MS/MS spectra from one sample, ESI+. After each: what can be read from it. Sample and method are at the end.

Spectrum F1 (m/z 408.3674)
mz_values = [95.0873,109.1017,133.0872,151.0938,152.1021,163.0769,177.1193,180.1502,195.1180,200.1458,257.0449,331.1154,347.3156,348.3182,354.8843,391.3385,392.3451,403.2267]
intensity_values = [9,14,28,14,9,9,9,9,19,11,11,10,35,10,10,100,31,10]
ann = ["","C8H13+","","","","","","","","","","","C20H43O4+ loss of C2H7NO","","","C22H47O5+ loss of NH3","",""]
Which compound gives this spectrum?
Best ion formula, uncertain: C22H50NO5+. Another ion of the same compound would help confirm this. Retention time: 447 s.

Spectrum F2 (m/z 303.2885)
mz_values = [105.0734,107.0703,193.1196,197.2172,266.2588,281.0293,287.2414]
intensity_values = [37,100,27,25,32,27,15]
ann = ["","C4H11O3+","","","","",""]
Which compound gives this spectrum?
Likely formula C18H38O3 ([M+H]+, ion C18H39O3+). This scan alone may not settle the call. Retention time: 449 s.
Candidates for C18H38O3 [M+H]+, with the chance of each: 2-(2-tetradecoxyethoxy)ethanol, CCCCCCCCCCCCCCOCCOCCO (0.41) | other (0.59)

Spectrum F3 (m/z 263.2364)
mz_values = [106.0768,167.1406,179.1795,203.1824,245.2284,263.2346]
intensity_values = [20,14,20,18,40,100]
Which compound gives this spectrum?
Ion formula C18H31O+; adduct and structure open. This scan alone may not settle the call. Retention time: 451 s.

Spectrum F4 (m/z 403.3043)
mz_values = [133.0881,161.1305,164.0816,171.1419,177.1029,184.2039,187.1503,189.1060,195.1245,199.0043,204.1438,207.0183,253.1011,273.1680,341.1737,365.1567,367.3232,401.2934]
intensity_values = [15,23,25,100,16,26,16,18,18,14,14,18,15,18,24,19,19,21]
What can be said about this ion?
Ion formula C22H43O6+; adduct and structure open. This scan alone may not settle the call. Some main peaks are unassigned, so the spectrum may be mixed. Retention time: 450 s.

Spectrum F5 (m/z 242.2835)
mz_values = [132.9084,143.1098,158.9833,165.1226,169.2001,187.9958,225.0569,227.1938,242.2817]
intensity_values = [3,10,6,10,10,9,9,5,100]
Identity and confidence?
Best ion formula, uncertain: C16H36N+. Retention time: 450 s.

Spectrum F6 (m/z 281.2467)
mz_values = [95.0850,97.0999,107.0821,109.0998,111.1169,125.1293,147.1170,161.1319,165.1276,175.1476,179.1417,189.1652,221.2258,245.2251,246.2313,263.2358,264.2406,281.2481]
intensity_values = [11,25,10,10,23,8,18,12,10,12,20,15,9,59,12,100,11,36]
ann = ["C7H11+","C7H13+","","C8H13+","C8H15+","","C11H15+","","C11H17O+","","C12H19O+","","C16H29+ loss of C2H4O2","C18H29+ loss of 2 H2O","","C18H31O+ loss of H2O","","precursor"]
Which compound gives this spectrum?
Likely formula C18H32O2 ([M+H]+, ion C18H33O2+). Likely class: Fatty Acyls. Retention time: 451 s.

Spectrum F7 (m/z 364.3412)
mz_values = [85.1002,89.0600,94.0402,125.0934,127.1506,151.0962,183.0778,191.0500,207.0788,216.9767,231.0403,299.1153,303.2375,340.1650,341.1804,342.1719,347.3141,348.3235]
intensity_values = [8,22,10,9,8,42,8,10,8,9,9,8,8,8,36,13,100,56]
ann = ["C6H13+","","","","","C6H15O4+","","","","","","","","","","","C20H43O4+ loss of NH3",""]
What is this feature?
Best ion formula, uncertain: C20H46NO4+. Retention time: 447 s.
Candidates for C20H42O4 [M+NH4]+, with the chance of each: 2-[2-(2-tetradecoxyethoxy)ethoxy]ethanol, CCCCCCCCCCCCCCOCCOCCOCCO (0.20) | other (0.80)

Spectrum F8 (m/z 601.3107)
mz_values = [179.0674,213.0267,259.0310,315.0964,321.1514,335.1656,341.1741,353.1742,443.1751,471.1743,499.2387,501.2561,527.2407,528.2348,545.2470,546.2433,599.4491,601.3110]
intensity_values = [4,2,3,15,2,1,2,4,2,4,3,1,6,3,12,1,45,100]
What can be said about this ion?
Ion formula C28H51NaO10P+; adduct and structure open. This scan alone may not settle the call. Retention time: 451 s.

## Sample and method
Sample origin: Homo sapiens
Mass spectrometer: maXis
Preparation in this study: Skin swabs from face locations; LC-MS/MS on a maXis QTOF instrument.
Treatment: no cleanser (washout, water only)
Material: facial skin swab
Time: end of washout, week 4
Study: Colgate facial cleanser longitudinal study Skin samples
Tags: Facial cleanser, skin, temporal
